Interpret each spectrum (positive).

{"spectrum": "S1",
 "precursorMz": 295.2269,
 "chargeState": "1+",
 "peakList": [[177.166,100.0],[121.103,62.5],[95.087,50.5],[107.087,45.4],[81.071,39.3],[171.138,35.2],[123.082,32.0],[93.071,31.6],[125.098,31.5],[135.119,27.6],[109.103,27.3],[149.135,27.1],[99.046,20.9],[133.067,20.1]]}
The ion is C18H31O3+. A better scan would help confirm this. Much of the strong signal is not assigned to this ion. RT 4.5 min.

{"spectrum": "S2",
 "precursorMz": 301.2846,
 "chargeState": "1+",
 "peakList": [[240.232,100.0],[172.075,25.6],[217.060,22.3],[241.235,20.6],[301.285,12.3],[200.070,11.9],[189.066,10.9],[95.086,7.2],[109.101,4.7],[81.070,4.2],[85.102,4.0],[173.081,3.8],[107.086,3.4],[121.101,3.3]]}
Likely formula C17H36N2O2 ([M+H]+, ion C17H37N2O2+). RT 4.5 min.
Peaks: 301.285 = C17H37N2O2+ (precursor); 240.232 = C15H30NO+ (C2H7NO lost); 109.101 = C8H13+; 95.086 = C7H11+; 85.102 = C6H13+; 81.070 = C6H9+
Chance of each structure: lauramidopropyl dimethylamine oxide, CCCCCCCCCCCC(=O)NCCC[N+](C)(C)[O-] as [M+H]+ 0.30; 3-(dodecanoylamino)propyl-hydroxy-dimethylazanium, CCCCCCCCCCCC(=O)NCCC[N+](C)(C)O as [M]+ 0.05; N-[3-(1-hydroxyethylamino)propyl]dodecanamide, CCCCCCCCCCCC(=O)NCCCNC(C)O as [M+H]+ 0.05; other 0.60

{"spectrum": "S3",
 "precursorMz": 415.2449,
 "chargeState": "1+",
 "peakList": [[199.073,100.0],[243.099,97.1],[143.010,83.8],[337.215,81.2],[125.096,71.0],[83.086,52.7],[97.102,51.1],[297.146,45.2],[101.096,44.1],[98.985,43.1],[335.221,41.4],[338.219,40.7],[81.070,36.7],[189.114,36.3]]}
[M+H]+ of C18H39O8P; best candidate, uncertain: bis(2-butoxyethyl) 2-(3-hydroxybutoxy)ethyl phosphate, CCCCOCCOP(=O)(OCCOCCCC)OCCOCCC(C)O. Likely class: Organic phosphoric acids and derivatives. RT 4.5 min.
Peaks: 337.215 = C16H34O5P+ (C2H6O3 lost); 297.146 = C12H26O6P+; 243.099 = C8H20O6P+; 199.073 = C6H16O5P+; 143.010 = C2H8O5P+; 125.096 = C8H13O+; 101.096 = C6H13O+; 98.985 = H4O4P+; 97.102 = C7H13+; 83.086 = C6H11+; 81.070 = C6H9+
Chance of each structure for C18H39O8P [M+H]+: bis(2-butoxyethyl) 2-(3-hydroxybutoxy)ethyl phosphate, CCCCOCCOP(=O)(OCCOCCCC)OCCOCCC(C)O 0.53; bis(2-butoxyethyl) 2-(4-hydroxybutoxy)ethyl phosphate, CCCCOCCOP(=O)(OCCOCCCC)OCCOCCCCO 0.10; bis(2-butoxyethyl) 2-(1-hydroxybutoxy)ethyl phosphate, CCCCOCCOP(=O)(OCCOCCCC)OCCOC(O)CCC 0.05; bis(2-butoxyethyl) 2-(2-hydroxybutoxy)ethyl phosphate, CCCCOCCOP(=O)(OCCOCCCC)OCCOCC(O)CC (in silico) 0.04; other 0.28

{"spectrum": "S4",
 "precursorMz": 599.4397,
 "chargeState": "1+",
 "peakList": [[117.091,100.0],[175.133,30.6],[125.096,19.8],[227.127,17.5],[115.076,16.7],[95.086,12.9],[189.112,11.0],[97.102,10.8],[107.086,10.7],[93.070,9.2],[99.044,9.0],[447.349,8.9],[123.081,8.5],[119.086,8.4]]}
Low-mass fragments fit 125.096 C8H13O+, 123.081 C8H11O+, 119.086 C9H11+, 117.091 C6H13O2+, 115.076 C6H11O2+, 107.086 C8H11+, 99.044 C5H7O2+, 97.102 C7H13+, 95.086 C7H11+, 93.070 C7H9+. Ranked ion formulas (unconfirmed): C36H59N2O5+, score 0.10. RT 4.5 min.

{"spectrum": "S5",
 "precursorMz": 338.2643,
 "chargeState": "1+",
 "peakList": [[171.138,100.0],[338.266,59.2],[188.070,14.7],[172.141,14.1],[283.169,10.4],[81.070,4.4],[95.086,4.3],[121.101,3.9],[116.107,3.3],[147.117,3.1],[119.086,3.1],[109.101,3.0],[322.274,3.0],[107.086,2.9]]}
Ranked ion formulas (unconfirmed): C15H36N3O5+, score 0.08. RT 4.5 min.

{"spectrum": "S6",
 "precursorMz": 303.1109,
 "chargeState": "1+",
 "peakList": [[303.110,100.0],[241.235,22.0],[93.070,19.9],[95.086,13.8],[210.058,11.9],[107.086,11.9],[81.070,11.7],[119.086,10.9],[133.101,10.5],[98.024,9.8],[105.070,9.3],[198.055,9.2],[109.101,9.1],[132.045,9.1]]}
The ion is C17H16N2NaO2+. Another ion of the same compound would help confirm this. RT 4.5 min.

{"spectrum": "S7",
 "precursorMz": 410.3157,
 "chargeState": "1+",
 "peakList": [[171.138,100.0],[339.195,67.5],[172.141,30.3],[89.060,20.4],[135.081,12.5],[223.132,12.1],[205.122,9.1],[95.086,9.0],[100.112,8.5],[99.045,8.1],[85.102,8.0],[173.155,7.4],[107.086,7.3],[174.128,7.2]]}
Low-mass fragments fit 174.128 C12H16N+, 171.138 C10H19O2+, 135.081 C9H11O+, 107.086 C8H11+, 100.112 C6H14N+, 99.045 C5H7O2+, 95.086 C7H11+, 89.060 C4H9O2+, 85.102 C6H13+. Possible markers: 89.060 (polyethylene glycol unit). RT 4.6 min.

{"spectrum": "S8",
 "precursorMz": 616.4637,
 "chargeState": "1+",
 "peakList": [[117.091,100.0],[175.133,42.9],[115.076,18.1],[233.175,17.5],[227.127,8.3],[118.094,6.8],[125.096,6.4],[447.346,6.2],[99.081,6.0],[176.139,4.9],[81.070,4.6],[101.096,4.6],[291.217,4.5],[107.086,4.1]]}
[M+NH4]+ of C30H62O11; best candidate, uncertain: PPG (10), CC(O)COC(C)COC(C)COC(C)COC(C)COC(C)COC(C)COC(C)COC(C)COC(C)CO. RT 4.6 min.
Peaks: 291.217 = C15H31O5+; 233.175 = C12H25O4+; 227.127 = C12H19O4+; 175.133 = C9H19O3+; 125.096 = C8H13O+; 117.091 = C6H13O2+; 115.076 = C6H11O2+; 107.086 = C8H11+; 101.096 = C6H13O+; 99.081 = C6H11O+; 81.070 = C6H9+
Chance of each structure for C30H62O11 [M+NH4]+: PPG (10), CC(O)COC(C)COC(C)COC(C)COC(C)COC(C)COC(C)COC(C)COC(C)COC(C)CO 0.67; CC(O)COC(C)COC(C)COC(C)COC(C)COCC(C)OCC(C)OCC(C)OCC(C)OCC(C)O 0.07; other 0.26

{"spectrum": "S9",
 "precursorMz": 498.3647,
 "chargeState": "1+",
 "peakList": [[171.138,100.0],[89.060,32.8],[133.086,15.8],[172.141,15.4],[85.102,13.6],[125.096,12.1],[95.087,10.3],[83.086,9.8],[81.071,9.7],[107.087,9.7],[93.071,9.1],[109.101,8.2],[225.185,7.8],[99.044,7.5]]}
Low-mass fragments fit 133.086 C6H13O3+, 125.096 C8H13O+, 109.101 C8H13+, 99.044 C5H7O2+, 89.060 C4H9O2+, 85.102 C6H13+, 83.086 C6H11+. Possible markers: 133.086 (polyethylene glycol unit), 89.060 (polyethylene glycol unit). RT 4.6 min.

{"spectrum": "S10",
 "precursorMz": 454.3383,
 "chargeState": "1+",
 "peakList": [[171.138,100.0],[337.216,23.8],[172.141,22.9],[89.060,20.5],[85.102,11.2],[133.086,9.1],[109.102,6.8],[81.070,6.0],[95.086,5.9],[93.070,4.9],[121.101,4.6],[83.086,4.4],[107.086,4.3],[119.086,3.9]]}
Low-mass fragments fit 171.138 C10H19O2+, 133.086 C6H13O3+, 109.102 C8H13+, 95.086 C7H11+, 89.060 C4H9O2+, 85.102 C6H13+, 81.070 C6H9+. Possible markers: 89.060 (polyethylene glycol unit). RT 4.6 min.

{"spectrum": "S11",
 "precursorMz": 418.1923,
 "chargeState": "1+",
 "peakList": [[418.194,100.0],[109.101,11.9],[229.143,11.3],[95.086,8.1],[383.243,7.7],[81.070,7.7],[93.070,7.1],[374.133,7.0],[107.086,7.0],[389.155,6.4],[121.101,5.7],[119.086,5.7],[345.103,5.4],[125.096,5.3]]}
Ranked ion formulas (unconfirmed): C15H32NO12+, score 0.68. If C15H32NO12+: fragments: 345.103 C11H21O12+, 229.143 C12H21O4+, 125.096 C8H13O+, 121.101 C9H13+, 119.086 C9H11+, 109.101 C8H13+, 107.086 C8H11+, 95.086 C7H11+, 93.070 C7H9+, 81.070 C6H9+. RT 4.6 min.

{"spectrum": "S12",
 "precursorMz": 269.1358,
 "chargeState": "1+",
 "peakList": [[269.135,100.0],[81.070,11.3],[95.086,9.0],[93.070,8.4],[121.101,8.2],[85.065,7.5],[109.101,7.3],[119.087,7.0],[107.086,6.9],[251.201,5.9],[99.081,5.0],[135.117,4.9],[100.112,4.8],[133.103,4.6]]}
Ion formula probably C12H22NaO5+. RT 4.6 min.
Peaks: 269.135 = C12H22NaO5+ (precursor); 135.117 = C10H15+; 121.101 = C9H13+; 109.101 = C8H13+; 107.086 = C8H11+; 99.081 = C6H11O+; 95.086 = C7H11+; 93.070 = C7H9+; 85.065 = C5H9O+; 81.070 = C6H9+

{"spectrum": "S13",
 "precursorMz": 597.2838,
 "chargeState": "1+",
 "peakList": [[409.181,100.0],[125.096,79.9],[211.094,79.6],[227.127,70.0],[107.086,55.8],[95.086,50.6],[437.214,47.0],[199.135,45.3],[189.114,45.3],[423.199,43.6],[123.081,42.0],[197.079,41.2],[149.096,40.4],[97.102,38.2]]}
Low-mass fragments fit 149.096 C10H13O+, 125.096 C8H13O+, 123.081 C8H11O+, 107.086 C8H11+, 97.102 C7H13+, 95.086 C7H11+. RT 4.6 min.

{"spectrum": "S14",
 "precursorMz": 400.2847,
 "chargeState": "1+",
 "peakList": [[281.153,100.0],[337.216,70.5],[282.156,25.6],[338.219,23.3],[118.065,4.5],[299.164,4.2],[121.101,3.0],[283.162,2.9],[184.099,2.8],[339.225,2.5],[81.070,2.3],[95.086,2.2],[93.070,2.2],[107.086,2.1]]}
Likely formula C25H34O3 ([M+NH4]+, ion C25H38NO3+). Much of the strong signal is not assigned to this ion. RT 4.6 min.

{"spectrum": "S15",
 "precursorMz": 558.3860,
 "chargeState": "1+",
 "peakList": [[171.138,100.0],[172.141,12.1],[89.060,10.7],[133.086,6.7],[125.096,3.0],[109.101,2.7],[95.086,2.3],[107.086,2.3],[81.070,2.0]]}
Low-mass fragments fit 133.086 C6H13O3+, 89.060 C4H9O2+. RT 4.6 min.

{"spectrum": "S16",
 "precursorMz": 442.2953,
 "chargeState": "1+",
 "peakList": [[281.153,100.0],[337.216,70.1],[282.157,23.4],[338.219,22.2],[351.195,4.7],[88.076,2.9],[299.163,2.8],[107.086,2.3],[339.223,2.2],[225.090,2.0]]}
Likely formula C27H36O4 ([M+NH4]+, ion C27H40NO4+). RT 4.6 min.
Peaks: 337.216 = C23H29O2+; 281.153 = C19H21O2+

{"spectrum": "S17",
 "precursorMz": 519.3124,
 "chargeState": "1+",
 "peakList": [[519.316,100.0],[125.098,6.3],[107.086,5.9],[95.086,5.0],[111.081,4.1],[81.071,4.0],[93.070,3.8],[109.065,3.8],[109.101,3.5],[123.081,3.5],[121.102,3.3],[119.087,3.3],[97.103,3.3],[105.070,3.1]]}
Low-mass fragments fit 123.081 C8H11O+, 121.102 C9H13+, 111.081 C7H11O+, 109.101 C8H13+, 109.065 C7H9O+, 107.086 C8H11+, 105.070 C8H9+, 95.086 C7H11+, 93.070 C7H9+. RT 4.6 min.

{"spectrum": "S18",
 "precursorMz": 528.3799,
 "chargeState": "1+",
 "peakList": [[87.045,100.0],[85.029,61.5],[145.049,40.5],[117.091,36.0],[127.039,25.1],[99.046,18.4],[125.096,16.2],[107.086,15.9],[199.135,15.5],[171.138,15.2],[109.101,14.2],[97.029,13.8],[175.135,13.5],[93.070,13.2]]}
Low-mass fragments fit 171.138 C10H19O2+, 127.039 C6H7O3+, 125.096 C8H13O+, 117.091 C6H13O2+, 109.101 C8H13+, 107.086 C8H11+, 97.029 C5H5O2+, 93.070 C7H9+, 87.045 C4H7O2+, 85.029 C4H5O2+. Ranked ion formulas (unconfirmed): C31H50N3O4+, score 0.17. RT 4.6 min.

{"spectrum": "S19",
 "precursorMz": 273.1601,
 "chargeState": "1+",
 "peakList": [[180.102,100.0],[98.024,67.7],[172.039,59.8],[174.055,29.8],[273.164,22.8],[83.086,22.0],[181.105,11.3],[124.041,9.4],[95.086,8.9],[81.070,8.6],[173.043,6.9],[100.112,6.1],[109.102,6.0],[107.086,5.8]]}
Low-mass fragments fit 109.102 C8H13+, 107.086 C8H11+, 100.112 C6H14N+, 98.024 C4H4NO2+, 95.086 C7H11+, 83.086 C6H11+, 81.070 C6H9+. Ranked ion formulas (unconfirmed): C16H21N2O2+, score 0.45. RT 4.6 min.

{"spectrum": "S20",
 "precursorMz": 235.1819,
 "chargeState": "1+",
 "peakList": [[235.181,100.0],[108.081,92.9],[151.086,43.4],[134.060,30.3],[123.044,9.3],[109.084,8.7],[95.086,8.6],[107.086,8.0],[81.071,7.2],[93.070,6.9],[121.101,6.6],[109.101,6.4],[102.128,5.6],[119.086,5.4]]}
Low-mass fragments fit 151.086 C8H11N2O+, 121.101 C9H13+, 119.086 C9H11+, 109.101 C8H13+, 108.081 C7H10N+, 107.086 C8H11+, 102.128 C6H16N+, 95.086 C7H11+, 93.070 C7H9+, 81.071 C6H9+. RT 4.7 min.

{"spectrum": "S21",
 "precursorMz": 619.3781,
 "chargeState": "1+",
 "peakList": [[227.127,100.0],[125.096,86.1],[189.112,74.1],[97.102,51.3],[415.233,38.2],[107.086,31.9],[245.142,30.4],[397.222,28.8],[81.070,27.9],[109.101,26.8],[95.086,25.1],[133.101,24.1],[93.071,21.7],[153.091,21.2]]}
Ion formula probably C30H55N2O11+. Another ion of the same compound would help confirm this. RT 4.7 min.
Peaks: 415.233 = C21H35O8+; 397.222 = C21H33O7+; 245.142 = C15H19NO2+•; 227.127 = C12H19O4+; 189.112 = C9H17O4+; 153.091 = C9H13O2+; 133.101 = C10H13+; 125.096 = C8H13O+; 109.101 = C8H13+; 107.086 = C8H11+; 97.102 = C7H13+; 95.086 = C7H11+; 93.071 = C7H9+; 81.070 = C6H9+

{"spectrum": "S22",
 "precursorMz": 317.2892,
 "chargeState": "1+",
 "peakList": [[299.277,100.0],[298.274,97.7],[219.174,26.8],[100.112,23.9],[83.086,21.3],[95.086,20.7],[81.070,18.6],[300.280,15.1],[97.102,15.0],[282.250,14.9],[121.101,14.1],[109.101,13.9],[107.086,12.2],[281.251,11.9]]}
Low-mass fragments fit 109.101 C8H13+, 107.086 C8H11+, 100.112 C6H14N+, 97.102 C7H13+, 95.086 C7H11+, 83.086 C6H11+, 81.070 C6H9+. RT 4.7 min.

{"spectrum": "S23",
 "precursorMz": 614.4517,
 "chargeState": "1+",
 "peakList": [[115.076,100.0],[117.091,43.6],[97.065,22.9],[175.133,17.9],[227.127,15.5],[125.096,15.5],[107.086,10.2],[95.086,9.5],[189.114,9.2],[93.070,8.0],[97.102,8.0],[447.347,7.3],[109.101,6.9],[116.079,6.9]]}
Low-mass fragments fit 125.096 C8H13O+, 117.091 C6H13O2+, 115.076 C6H11O2+, 109.101 C8H13+, 107.086 C8H11+, 97.102 C7H13+, 97.065 C6H9O+, 95.086 C7H11+, 93.070 C7H9+. Ranked ion formulas (unconfirmed): C36H60N3O5+, score 0.24. RT 4.7 min.

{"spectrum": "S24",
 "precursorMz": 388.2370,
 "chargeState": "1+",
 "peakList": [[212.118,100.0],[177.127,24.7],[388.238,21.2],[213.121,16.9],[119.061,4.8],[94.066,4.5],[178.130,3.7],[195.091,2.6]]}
Ion formula probably C25H30N3O+. Likely class: Benzene and substituted derivatives. RT 4.7 min.
Peaks: 388.238 = C25H30N3O+ (precursor); 212.118 = C13H14N3+; 177.127 = C12H17O+; 119.061 = C7H7N2+; 94.066 = C6H8N+

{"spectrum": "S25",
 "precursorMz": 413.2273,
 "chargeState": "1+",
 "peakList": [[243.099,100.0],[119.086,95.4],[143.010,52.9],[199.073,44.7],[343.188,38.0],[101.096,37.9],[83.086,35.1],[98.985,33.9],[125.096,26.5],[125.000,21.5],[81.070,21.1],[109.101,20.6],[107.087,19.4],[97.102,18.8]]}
Ion formula probably C18H38O8P+. A better scan would help confirm this. RT 4.7 min.
Peaks: 343.188 = C14H32O7P+ (C4H6O lost); 243.099 = C8H20O6P+; 199.073 = C6H16O5P+; 143.010 = C2H8O5P+; 125.096 = C8H13O+; 125.000 = C2H6O4P+; 119.086 = C9H11+; 109.101 = C8H13+; 101.096 = C6H13O+; 98.985 = H4O4P+; 97.102 = C7H13+; 83.086 = C6H11+; 81.070 = C6H9+

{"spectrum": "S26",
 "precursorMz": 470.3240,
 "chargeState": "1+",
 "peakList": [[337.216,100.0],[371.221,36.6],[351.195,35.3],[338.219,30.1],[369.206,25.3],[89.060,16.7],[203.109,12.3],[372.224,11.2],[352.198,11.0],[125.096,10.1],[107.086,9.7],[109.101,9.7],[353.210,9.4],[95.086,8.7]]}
Low-mass fragments fit 125.096 C8H13O+, 109.101 C8H13+, 107.086 C8H11+, 95.086 C7H11+, 89.060 C4H9O2+. Possible markers: 89.060 (polyethylene glycol unit). RT 4.7 min.

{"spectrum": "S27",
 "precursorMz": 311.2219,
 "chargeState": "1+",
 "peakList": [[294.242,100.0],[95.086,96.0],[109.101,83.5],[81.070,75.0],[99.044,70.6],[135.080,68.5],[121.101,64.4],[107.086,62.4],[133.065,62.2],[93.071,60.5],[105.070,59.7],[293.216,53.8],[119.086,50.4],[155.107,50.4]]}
The ion is C18H31O4+. RT 4.7 min.
Peaks: 155.107 = C9H15O2+; 135.080 = C9H11O+; 133.065 = C9H9O+; 121.101 = C9H13+; 119.086 = C9H11+; 109.101 = C8H13+; 107.086 = C8H11+; 105.070 = C8H9+; 99.044 = C5H7O2+; 95.086 = C7H11+; 81.070 = C6H9+
Chance of each structure for C18H30O4 [M+H]+: Sterebin A, CC(=O)C=CC1C(C)(O)C(O)C(O)C2C(C)(C)CCCC21C 0.43; CCC=CCC=CC=COC(O)CCCCCCCC(=O)O 0.04; other 0.53

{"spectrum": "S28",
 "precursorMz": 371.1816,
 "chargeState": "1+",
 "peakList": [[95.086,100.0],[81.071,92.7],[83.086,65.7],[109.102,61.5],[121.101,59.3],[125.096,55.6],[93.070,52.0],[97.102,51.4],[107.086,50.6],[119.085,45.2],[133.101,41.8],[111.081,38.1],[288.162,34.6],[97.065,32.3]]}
Ion formula probably C20H28NaO5+. RT 4.7 min.
Peaks: 133.101 = C10H13+; 125.096 = C8H13O+; 121.101 = C9H13+; 119.085 = C9H11+; 111.081 = C7H11O+; 109.102 = C8H13+; 107.086 = C8H11+; 97.102 = C7H13+; 97.065 = C6H9O+; 95.086 = C7H11+; 93.070 = C7H9+; 83.086 = C6H11+; 81.071 = C6H9+

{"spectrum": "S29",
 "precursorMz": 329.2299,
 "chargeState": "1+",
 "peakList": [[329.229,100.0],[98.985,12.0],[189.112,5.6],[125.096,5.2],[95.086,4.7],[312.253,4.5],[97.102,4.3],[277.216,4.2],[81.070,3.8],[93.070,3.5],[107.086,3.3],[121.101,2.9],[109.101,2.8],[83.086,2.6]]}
Likely formula C16H34O5 ([M+Na]+, ion C16H34NaO5+). Another ion of the same compound would help confirm this. RT 4.7 min.
Peaks: 329.229 = C16H34NaO5+ (precursor); 189.112 = C9H17O4+; 125.096 = C8H13O+; 121.101 = C9H13+; 109.101 = C8H13+; 107.086 = C8H11+; 97.102 = C7H13+; 95.086 = C7H11+; 93.070 = C7H9+; 83.086 = C6H11+; 81.070 = C6H9+

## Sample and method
Study organism: Bike
Instrument: Q Exactive
Preparation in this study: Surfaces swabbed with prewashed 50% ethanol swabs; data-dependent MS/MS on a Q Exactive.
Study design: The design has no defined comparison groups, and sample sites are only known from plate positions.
Material: swab of bike, helmet or lock surface
Extract: 50% ethanol swab
Setting: bike and helmet surfaces
Title: Wide MS Course Human Habitat Group 1
